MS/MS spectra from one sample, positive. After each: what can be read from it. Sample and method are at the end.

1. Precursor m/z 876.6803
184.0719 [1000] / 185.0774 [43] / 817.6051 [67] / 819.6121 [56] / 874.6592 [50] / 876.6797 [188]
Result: Likely formula C52H94NO7P ([M+H]+, ion C52H95NO7P+). Confidence 0.86. Observed at 535 s.
Peak formulas, by exact mass: 817.6051 C49H86O7P+ loss of C3H9N | 876.6797 C52H95NO7P+ (precursor)

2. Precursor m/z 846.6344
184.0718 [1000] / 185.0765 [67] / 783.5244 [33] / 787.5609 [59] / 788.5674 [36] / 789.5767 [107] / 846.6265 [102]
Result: Tentatively the lipid PC O-42:7 (C50H88NO7P, [M+H]+). A better scan would help confirm this. Confidence 0.69. Observed at 535 s.
Peak formulas, by exact mass: 787.5609 C47H80O7P+ loss of C3H9N | 846.6265 C50H89NO7P+ (precursor)

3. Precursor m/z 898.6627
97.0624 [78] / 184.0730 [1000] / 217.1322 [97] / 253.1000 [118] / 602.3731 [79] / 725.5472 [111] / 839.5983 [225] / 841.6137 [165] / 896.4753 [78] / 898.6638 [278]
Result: Ion formula probably C54H93NO7P+. A better scan would help confirm this. Confidence 0.68. Observed at 537 s.
Peak formulas, by exact mass: 253.1000 C20H13+ | 725.5472 C45H76NO4P+• | 898.6638 C54H93NO7P+ (precursor)

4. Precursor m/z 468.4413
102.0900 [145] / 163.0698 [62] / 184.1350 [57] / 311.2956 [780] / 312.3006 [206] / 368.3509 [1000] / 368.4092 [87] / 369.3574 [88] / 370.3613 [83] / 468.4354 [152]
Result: Tentatively CCCCCCCCCCCCCCCCCC(=O)OCCN1C(C)(C)CC(O)CC1(C)C or a related isomer (C29H57NO3, [M+H]+). Likely class: Fatty Acyls. A better scan would help confirm this. Confidence 0.70. Observed at 538 s.
Ranked candidates for C29H57NO3 [M+H]+: CCCCCCCCCCCCCCCCCC(=O)OCCN1C(C)(C)CC(O)CC1(C)C (70%) | not listed (30%)
Peak formulas, by exact mass: 102.0900 C5H12NO+ | 368.3509 C23H46NO2+ loss of C6H12O | 468.4354 C29H58NO3+ (precursor)

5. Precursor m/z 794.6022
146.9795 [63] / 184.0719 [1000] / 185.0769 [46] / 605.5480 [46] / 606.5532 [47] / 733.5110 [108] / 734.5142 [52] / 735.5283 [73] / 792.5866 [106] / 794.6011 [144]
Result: Tentatively the lipid PC O-38:5 (C46H84NO7P, [M+H]+). A better scan would help confirm this. Confidence 0.61. Observed at 543 s.
Peak formulas, by exact mass: 605.5480 C39H73O4+ loss of C7H12NO3P | 735.5283 C43H76O7P+ loss of C3H9N | 794.6011 C46H85NO7P+ (precursor)

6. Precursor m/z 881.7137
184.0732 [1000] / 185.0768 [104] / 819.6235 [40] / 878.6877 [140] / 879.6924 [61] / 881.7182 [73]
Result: Ion formula probably C52H99NO7P+. What was isolated is the M+1 isotope of that ion. Observed at 544 s.

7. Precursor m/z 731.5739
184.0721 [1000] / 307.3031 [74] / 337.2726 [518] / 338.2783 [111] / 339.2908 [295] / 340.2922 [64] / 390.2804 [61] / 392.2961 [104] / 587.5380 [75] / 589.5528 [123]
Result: Ion formula probably C41H81NO7P+. What was isolated is the M+1 isotope of that ion. Confidence 0.86. Observed at 546 s.

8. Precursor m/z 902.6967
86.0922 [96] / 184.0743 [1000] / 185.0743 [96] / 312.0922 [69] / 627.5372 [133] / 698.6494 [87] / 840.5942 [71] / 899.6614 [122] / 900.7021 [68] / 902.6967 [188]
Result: Probably PC O-46:7, C54H96NO7P, as [M+H]+. Confidence 0.75. Observed at 553 s.
Peak formulas, by exact mass: 698.6494 C43H89NO3P+ | 902.6967 C54H97NO7P+ (precursor)

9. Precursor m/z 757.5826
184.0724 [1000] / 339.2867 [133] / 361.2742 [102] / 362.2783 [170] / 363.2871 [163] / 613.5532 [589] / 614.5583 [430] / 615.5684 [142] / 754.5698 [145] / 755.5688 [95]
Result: Tentatively the lipid SM 37:3;O3 (C42H81N2O7P, [M+H]+). Confidence 0.61. Observed at 556 s.
Peak formulas, by exact mass: 339.2867 C21H39O3+ | 362.2783 C19H41NO3P+ | 363.2871 C23H39O3+ | 614.5583 C37H77NO3P+ loss of C5H5NO4

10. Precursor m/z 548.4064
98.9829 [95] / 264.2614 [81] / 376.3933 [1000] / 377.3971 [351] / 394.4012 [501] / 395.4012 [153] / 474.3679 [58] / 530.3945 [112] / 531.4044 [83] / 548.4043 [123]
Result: Ion formula probably C29H59NO6P+. A better scan would help confirm this. Observed at 560 s.

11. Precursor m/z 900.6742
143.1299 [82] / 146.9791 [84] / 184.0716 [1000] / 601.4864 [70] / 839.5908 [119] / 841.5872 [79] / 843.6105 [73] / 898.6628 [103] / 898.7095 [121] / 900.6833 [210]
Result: Ion formula probably C52H96NNaO7P+. Another ion of the same compound would help confirm this. Confidence 0.72. Observed at 561 s.

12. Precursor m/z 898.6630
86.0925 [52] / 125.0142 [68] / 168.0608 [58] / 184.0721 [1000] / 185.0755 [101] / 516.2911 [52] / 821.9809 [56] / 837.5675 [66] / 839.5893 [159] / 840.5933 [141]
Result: Tentatively the lipid PC O-46:9 (C54H92NO7P, [M+H]+). A better scan would help confirm this. Confidence 0.69. Observed at 567 s.
Peak formulas, by exact mass: 839.5893 C51H84O7P+ loss of C3H9N | 840.5933 C51H85O7P+•

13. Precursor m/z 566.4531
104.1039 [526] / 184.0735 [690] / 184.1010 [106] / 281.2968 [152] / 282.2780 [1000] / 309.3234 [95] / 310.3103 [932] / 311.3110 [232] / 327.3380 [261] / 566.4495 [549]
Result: Ion formula probably C30H65NO6P+. A better scan would help confirm this. Observed at 567 s.

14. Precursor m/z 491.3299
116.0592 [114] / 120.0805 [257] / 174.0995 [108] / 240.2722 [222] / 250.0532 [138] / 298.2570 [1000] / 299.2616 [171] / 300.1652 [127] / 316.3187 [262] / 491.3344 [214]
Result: The ion is C28H47N2O3S+. A better scan would help confirm this. Observed at 571 s.

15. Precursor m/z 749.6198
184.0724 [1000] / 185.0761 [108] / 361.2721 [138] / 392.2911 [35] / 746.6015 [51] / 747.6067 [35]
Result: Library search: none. Tentative formulas, best first: C41H85N2O9+ 0.09. Observed at 573 s.

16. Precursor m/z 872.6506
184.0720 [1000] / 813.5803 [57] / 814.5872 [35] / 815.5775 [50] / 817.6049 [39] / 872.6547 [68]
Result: Ion formula probably C52H91NO7P+. A better scan would help confirm this. Confidence 0.73. Observed at 578 s.

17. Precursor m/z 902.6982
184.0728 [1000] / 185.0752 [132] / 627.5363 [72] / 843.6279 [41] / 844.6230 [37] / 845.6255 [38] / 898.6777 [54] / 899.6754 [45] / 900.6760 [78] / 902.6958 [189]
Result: Ion formula probably C54H97NO7P+. Confidence 0.67. Observed at 578 s.

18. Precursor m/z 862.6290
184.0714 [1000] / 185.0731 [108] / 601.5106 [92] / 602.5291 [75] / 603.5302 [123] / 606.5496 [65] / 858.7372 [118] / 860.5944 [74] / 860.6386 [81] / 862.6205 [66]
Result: Likely formula C50H88NO8P ([M+H]+, ion C50H89NO8P+). Likely class: Glycerophospholipids. Confidence 0.75. Observed at 581 s.
Peak formulas, by exact mass: 603.5302 C39H71O4+ | 862.6205 C50H89NO8P+ (precursor)

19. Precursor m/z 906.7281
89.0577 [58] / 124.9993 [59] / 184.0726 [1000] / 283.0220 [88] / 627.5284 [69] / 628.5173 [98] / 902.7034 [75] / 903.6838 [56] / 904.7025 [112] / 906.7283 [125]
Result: Probably PC O-46:5, C54H100NO7P, as [M+H]+. Confidence 0.75. Observed at 584 s.
Peak formulas, by exact mass: 124.9993 C2H6O4P+ | 627.5284 C41H71O4+ | 906.7283 C54H101NO7P+ (precursor)

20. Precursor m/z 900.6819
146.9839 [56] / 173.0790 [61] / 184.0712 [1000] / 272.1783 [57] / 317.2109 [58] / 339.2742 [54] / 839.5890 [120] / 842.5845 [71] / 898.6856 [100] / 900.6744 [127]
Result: Probably PC O-46:8, C54H94NO7P, as [M+H]+. Confidence 0.81. Observed at 589 s.
Peak formulas, by exact mass: 146.9839 C4H4O4P+ | 173.0790 C8H13O4+ | 900.6744 C54H95NO7P+ (precursor)

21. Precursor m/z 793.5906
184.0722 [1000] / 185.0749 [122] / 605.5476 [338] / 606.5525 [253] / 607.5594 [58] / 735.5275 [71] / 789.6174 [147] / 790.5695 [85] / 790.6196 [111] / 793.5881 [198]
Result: Probably PC O-38:6, C46H82NO7P, as [M+H]+. What was isolated is the M+1 isotope of that ion. Confidence 0.72. Observed at 593 s.

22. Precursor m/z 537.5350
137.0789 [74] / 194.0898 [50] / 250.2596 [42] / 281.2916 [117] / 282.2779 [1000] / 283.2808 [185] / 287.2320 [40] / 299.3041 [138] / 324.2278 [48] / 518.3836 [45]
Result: Tentatively N-[2-(hexadecanoylamino)ethyl]hexadecanamide, CCCCCCCCCCCCCCCC(=O)NCCNC(=O)CCCCCCCCCCCCCCC or a related isomer (C34H68N2O2, [M+H]+). Likely class: Fatty Acyls. A better scan would help confirm this. Confidence 0.53. Observed at 601 s.
Ranked candidates for C34H68N2O2 [M+H]+: N-[2-(hexadecanoylamino)ethyl]hexadecanamide, CCCCCCCCCCCCCCCC(=O)NCCNC(=O)CCCCCCCCCCCCCCC (53%) | not listed (47%)
Peak formulas, by exact mass: 281.2916 C18H37N2+ | 282.2779 C18H36NO+ | 299.3041 C18H39N2O+

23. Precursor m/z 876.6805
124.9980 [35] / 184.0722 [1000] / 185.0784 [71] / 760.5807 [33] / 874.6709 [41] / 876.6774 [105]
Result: Likely formula C52H94NO7P ([M+H]+, ion C52H95NO7P+). Confidence 0.85. Observed at 604 s.

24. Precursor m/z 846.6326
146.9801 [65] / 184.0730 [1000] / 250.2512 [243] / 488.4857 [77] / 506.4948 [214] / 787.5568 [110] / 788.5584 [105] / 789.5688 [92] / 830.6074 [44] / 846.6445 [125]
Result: Tentatively the lipid PC O-42:7 (C50H88NO7P, [M+H]+). A better scan would help confirm this. Confidence 0.69. Observed at 612 s.
Peak formulas, by exact mass: 250.2512 C17H32N+ | 787.5568 C47H80O7P+ loss of C3H9N | 789.5688 C47H82O7P+ loss of C3H7N

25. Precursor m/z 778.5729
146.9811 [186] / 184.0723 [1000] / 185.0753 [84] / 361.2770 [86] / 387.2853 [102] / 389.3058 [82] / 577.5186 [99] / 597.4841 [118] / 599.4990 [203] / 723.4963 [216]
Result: Likely formula C45H80NO7P ([M+H]+, ion C45H81NO7P+). Confidence 0.74. Observed at 619 s.
Peak formulas, by exact mass: 387.2853 C25H39O3+ | 599.4990 C39H67O4+ loss of C6H14NO3P

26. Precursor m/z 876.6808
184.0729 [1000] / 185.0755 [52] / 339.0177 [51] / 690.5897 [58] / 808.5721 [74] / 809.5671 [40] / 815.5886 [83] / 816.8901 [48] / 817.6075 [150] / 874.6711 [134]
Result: Likely formula C52H94NO7P ([M+H]+, ion C52H95NO7P+). Likely class: Glycerophospholipids. A better scan would help confirm this. Confidence 0.93. Observed at 635 s.
Peak formulas, by exact mass: 690.5897 C43H81NO3P+ loss of C9H14O4 | 817.6075 C49H86O7P+ loss of C3H9N

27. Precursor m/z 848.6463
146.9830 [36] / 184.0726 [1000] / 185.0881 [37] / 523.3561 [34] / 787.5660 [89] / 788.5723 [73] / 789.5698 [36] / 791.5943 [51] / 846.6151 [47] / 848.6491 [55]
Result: Tentatively the lipid PC O-42:6 (C50H90NO7P, [M+H]+). A better scan would help confirm this. Confidence 0.68. Observed at 637 s.

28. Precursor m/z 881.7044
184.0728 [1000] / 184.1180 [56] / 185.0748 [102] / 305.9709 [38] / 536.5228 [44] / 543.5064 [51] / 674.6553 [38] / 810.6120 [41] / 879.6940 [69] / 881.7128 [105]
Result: Ion formula probably C51H98N2O7P+. Observed at 641 s.

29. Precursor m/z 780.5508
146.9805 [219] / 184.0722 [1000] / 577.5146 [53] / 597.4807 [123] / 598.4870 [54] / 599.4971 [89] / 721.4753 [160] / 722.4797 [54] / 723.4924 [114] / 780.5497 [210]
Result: Ion formula probably C42H80NNaO8P+. Likely class: Glycerophospholipids. Confidence 0.62. Observed at 642 s.
Peak formulas, by exact mass: 146.9805 C2H5NaO4P+ | 721.4753 C39H71NaO8P+ loss of C3H9N | 780.5497 C42H80NNaO8P+ (precursor)

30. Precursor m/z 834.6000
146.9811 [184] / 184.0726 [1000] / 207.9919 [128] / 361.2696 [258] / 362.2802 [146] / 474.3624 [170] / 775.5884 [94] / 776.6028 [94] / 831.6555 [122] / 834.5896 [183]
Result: Likely formula C48H84NO8P ([M+H]+, ion C48H85NO8P+). Likely class: Glycerophospholipids. Confidence 0.82. Observed at 642 s.
Peak formulas, by exact mass: 361.2696 C23H37O3+ | 834.5896 C48H85NO8P+ (precursor)

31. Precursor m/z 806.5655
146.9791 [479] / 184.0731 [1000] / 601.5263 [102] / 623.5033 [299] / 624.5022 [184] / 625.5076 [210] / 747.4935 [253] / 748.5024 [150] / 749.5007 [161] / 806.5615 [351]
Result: The ion is C46H81NO8P+. Observed at 654 s.

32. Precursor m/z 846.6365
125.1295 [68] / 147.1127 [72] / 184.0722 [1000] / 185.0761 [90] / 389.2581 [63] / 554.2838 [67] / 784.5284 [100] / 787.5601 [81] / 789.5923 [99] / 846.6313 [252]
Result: Likely formula C50H88NO7P ([M+H]+, ion C50H89NO7P+). Likely class: Glycerophospholipids. Confidence 0.75. Observed at 659 s.
Peak formulas, by exact mass: 787.5601 C47H80O7P+ loss of C3H9N | 846.6313 C50H89NO7P+ (precursor)

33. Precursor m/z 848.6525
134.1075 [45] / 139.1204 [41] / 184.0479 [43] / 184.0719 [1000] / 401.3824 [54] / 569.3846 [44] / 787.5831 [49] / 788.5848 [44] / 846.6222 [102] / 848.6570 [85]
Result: Likely formula C50H90NO7P ([M+H]+, ion C50H91NO7P+). Confidence 0.79. Observed at 660 s.
Peak formulas, by exact mass: 788.5848 C47H83NO6P+ loss of C3H8O

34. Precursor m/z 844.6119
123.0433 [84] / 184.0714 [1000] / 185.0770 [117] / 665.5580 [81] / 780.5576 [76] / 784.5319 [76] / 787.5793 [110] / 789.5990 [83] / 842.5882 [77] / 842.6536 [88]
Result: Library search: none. No confident formula. By mass alone: 123.0433 C7H7O2+. Observed at 661 s.

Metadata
Species: Homo sapiens
Mass spectrometer: maXis
Clinical group: cystic fibrosis
Material: sputum
Extract: ethyl acetate and methanol
Method: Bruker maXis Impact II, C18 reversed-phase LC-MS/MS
Data set: Longitudinal CF Sputum Samples
Repository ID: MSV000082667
